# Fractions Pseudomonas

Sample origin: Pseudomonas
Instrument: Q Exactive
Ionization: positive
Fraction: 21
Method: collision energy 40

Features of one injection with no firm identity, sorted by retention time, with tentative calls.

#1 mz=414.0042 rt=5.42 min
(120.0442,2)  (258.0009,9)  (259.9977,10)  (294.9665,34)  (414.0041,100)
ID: The ion is C20H12Cl2N3OS+. The selected precursor is its M+2 isotope peak.

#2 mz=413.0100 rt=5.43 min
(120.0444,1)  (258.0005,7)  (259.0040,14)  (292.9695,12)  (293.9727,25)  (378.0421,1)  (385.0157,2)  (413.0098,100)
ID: The ion is C20H12Cl2N3OS+. The selected precursor is its M+1 isotope peak.

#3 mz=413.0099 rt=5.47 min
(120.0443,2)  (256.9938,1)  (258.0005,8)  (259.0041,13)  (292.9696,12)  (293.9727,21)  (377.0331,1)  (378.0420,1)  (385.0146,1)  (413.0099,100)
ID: The ion is C20H12Cl2N3OS+. The selected precursor is its M+1 isotope peak.

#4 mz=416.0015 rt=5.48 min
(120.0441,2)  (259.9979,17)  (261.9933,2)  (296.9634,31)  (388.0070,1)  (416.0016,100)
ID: Tentative formulas, best first: C19H12Cl2N3O2S+ 0.09. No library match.

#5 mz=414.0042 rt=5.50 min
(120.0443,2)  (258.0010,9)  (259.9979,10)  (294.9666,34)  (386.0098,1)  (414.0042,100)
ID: The ion is C20H12Cl2N3OS+. The selected precursor is its M+2 isotope peak.

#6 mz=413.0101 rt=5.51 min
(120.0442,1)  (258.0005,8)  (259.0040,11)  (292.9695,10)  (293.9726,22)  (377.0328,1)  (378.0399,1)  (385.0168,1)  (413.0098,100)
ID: The ion is C20H12Cl2N3OS+. The selected precursor is its M+1 isotope peak.

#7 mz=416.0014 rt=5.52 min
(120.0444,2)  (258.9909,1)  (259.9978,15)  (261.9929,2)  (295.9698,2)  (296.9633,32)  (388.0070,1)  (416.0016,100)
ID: Tentative formulas, best first: C19H12Cl2N3O2S+ 0.09. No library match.

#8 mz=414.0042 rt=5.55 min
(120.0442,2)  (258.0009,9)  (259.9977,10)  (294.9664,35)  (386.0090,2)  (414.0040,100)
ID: Ion formula probably C20H12Cl2N3OS+. The selected precursor is its M+2 isotope peak.

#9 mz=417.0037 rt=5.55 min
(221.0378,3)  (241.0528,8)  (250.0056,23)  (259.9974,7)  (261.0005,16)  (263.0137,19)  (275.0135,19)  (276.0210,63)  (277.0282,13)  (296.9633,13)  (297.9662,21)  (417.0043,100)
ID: Tentative formulas, best first: C14H13N2O9S2+ 0.11. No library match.

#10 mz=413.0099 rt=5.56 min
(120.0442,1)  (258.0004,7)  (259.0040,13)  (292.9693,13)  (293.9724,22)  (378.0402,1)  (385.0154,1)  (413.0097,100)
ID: The ion is C20H12Cl2N3OS+. The selected precursor is its M+1 isotope peak.

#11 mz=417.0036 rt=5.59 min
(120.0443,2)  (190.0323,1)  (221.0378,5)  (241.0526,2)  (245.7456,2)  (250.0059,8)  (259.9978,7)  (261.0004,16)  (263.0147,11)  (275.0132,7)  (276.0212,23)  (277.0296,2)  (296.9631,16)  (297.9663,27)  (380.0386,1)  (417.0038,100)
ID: Tentative formulas, best first: C14H13N2O9S2+ 0.11. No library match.

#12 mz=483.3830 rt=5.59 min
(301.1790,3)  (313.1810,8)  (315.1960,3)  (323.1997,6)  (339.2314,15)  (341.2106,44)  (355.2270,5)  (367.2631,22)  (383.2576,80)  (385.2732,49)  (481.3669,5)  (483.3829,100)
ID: Tentative formulas, best first: C32H51O3+ 0.82. The first would be C32H50O3 as [M+H]+. Under C32H51O3+: fragments: 385.2732 C25H37O3+, 383.2576 C25H35O3+, 367.2631 C25H35O2+, 355.2270 C23H31O3+, 341.2106 C22H29O3+, 339.2314 C23H31O2+, 315.1960 C20H27O3+, 313.1810 C20H25O3+, 301.1790 C19H25O3+. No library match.

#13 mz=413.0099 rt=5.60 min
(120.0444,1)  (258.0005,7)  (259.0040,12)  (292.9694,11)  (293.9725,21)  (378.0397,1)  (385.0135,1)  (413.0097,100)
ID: The ion is C20H12Cl2N3OS+. The selected precursor is its M+1 isotope peak.

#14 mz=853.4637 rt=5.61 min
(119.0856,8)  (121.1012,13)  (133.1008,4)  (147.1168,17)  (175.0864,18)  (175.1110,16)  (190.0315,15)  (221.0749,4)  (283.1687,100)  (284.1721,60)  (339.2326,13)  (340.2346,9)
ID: By mass alone: 147.1168 C11H15+, 121.1012 C9H13+, 119.0856 C9H11+. No formula scored well. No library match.

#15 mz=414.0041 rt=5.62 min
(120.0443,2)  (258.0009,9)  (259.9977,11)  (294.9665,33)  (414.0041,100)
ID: Ion formula probably C20H12Cl2N3OS+. The selected precursor is its M+2 isotope peak.

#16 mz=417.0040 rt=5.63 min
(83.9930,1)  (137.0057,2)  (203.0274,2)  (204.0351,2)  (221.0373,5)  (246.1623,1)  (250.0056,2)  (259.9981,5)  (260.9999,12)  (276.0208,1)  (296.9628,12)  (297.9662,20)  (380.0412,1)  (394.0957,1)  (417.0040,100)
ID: Tentative formulas, best first: C14H13N2O9S2+ 0.16. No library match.

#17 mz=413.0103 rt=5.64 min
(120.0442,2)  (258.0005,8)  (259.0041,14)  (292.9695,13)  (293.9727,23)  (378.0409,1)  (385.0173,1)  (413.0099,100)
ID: The ion is C20H12Cl2N3OS+. The selected precursor is its M+1 isotope peak.

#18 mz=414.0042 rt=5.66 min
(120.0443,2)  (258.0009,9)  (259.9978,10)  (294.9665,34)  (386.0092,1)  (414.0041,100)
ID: The ion is C20H12Cl2N3OS+. The selected precursor is its M+2 isotope peak.

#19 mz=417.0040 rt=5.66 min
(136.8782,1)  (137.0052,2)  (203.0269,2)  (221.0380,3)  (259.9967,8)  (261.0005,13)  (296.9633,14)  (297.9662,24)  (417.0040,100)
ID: Tentative formulas, best first: C14H13N2O9S2+ 0.16. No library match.

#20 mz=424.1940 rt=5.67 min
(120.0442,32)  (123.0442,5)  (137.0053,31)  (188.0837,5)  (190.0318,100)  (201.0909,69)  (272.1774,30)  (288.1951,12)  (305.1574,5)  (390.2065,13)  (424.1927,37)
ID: Losses from the precursor: H2S to 390.2065. Tentative formulas, best first: C25H30NO3S+ 0.86. Under C25H30NO3S+: fragment formulas: 390.2065 C25H28NO3+, 305.1574 C18H25O2S+, 288.1951 C18H26NO2+, 201.0909 C13H13O2+, 190.0318 C10H8NOS+, 137.0053 C7H5OS+, 123.0442 C7H7O2+, 120.0442 C7H6NO+. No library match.

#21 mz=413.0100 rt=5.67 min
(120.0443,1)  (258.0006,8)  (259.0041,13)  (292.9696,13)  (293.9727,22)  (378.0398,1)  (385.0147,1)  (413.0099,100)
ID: The ion is C20H12Cl2N3OS+. The selected precursor is its M+1 isotope peak.

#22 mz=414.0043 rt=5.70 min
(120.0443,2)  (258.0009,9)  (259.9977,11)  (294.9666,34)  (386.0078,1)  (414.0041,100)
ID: Ion formula probably C20H12Cl2N3OS+. The selected precursor is its M+2 isotope peak.

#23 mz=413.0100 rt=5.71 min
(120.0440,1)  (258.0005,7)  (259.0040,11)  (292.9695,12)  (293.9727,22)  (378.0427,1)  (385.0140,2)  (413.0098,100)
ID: The ion is C20H12Cl2N3OS+. The selected precursor is its M+1 isotope peak.

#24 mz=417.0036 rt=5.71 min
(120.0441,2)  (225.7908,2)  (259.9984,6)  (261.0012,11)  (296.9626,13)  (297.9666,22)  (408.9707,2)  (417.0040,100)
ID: Tentative formulas, best first: C14H13N2O9S2+ 0.12. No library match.

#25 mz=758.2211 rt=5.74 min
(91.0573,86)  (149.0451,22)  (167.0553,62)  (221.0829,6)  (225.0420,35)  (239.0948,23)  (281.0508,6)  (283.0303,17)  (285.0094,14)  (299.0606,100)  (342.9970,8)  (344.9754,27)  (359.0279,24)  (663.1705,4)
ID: Likely siloxane background ion.
